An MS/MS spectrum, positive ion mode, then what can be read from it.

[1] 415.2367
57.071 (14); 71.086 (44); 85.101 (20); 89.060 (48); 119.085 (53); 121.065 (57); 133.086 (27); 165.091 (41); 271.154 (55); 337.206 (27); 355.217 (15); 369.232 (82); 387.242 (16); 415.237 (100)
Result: Ranked ion formulas (unconfirmed): C19H35N4O4S+, score 0.16. Mass differences fit CO to 387.242, CH2O2 to 369.232. By mass alone: 133.086 C6H13O3+, 121.065 C8H9O+, 119.085 C9H11+, 89.060 C4H9O2+, 85.101 C6H13+, 71.086 C5H11+, 57.071 C4H9+. Often a marker: 133.086 (polyethylene glycol unit), 89.060 (polyethylene glycol unit); isomers are possible. RT = 417 s

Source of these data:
Species: Mus musculus
Instrument: Q Exactive
Study design: Mouse serum metabolomics comparing sleep-deprived mice with controls. Serum was collected at necropsy and analysed by untargeted LC-MS/MS in positive mode.
Treatment: control (no sleep deprivation)
Method: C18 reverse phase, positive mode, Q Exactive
Health: healthy
Strain: C57BL/6N
Material: serum
Extract: methanol-water (4:1)
Dataset: ONR Primary - plasma
